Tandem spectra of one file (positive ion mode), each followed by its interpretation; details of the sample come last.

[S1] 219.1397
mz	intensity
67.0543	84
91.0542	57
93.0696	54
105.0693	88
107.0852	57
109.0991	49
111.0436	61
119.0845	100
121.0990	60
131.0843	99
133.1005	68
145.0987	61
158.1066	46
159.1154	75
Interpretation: Fragments with one fitting formula: 107.0852 C8H11+, 93.0696 C7H9+, 91.0542 C7H7+, 67.0543 C5H7+. Often a marker: 91.0542 (benzyl or tropylium); isomers are possible. It comes off at 1061 s.

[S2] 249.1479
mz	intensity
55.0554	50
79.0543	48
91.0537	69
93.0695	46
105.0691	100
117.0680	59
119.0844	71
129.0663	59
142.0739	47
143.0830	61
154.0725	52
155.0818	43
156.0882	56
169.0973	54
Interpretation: Composition C15H21O3+; not identified further. Some main peaks are unassigned, so the spectrum may be mixed. It comes off at 1057 s.

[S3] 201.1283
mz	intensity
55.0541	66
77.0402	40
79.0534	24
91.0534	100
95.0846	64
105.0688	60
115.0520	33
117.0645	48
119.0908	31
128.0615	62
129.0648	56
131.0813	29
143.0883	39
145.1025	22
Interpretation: Best ion formula, uncertain: C14H17O+. The call may need more than this one scan. Some main peaks are unassigned, so the spectrum may be mixed. It comes off at 1065 s.

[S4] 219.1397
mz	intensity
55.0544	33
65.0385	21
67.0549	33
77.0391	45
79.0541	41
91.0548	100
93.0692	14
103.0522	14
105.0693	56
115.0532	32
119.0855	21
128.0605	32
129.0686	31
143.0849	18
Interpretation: Fragments with one fitting formula: 119.0855 C9H11+, 79.0541 C6H7+, 77.0391 C6H5+, 67.0549 C5H7+, 65.0385 C5H5+, 55.0544 C4H7+. Candidate ion formulas, none certain: C11H23O2S+ (68% of fragment height). It comes off at 1062 s.

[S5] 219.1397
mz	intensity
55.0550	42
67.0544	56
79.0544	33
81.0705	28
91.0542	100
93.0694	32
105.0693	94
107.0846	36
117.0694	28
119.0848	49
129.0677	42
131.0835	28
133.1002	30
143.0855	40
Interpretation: Fragments with one fitting formula: 143.0855 C11H11+, 91.0542 C7H7+, 81.0705 C6H9+, 79.0544 C6H7+, 67.0544 C5H7+, 55.0550 C4H7+. Often a marker: 91.0542 (benzyl or tropylium); isomers are possible. Candidate ion formulas, none certain: C11H23O2S+ (74% of fragment height). It comes off at 1061 s.

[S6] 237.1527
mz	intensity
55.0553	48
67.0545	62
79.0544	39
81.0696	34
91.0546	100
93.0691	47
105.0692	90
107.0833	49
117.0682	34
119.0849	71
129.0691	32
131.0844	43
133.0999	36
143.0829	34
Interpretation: Unassigned. It comes off at 1058 s.

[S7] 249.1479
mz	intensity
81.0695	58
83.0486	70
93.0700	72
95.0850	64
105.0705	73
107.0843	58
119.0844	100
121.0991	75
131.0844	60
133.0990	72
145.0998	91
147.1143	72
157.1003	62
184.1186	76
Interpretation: C15H21O3+; most likely C15H20O3 as [M+H]+. No structure assigned. Likely class: Prenol lipids. It comes off at 1063 s.
Fragment ions: 81.0695 C6H9+ (C9H12O3 lost); 83.0486 C5H7O+ (C10H14O2 lost); 93.0700 C7H9+ (C8H12O3 lost); 95.0850 C7H11+ (C8H10O3 lost); 105.0705 C8H9+ (C7H12O3 lost); 107.0843 C8H11+ (C7H10O3 lost); 119.0844 C9H11+ (C6H10O3 lost); 157.1003 C12H13+ (C3H8O3 lost)

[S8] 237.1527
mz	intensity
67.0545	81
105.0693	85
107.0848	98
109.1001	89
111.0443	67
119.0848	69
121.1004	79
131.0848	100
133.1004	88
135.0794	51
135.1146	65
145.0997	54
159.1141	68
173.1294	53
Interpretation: Unknown. It comes off at 1057 s.

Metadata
Species: Sarcandra hainanensis
MS platform: 6520B Q-TOF LC/MS
Preparation in this study: Plant extract analysed by UPLC-MS/MS on an Agilent 6520B Q-TOF in positive mode, with separate acquisitions for precursor ranges 200-400, 400-600 and 600-1000.
Material: plant extract
Data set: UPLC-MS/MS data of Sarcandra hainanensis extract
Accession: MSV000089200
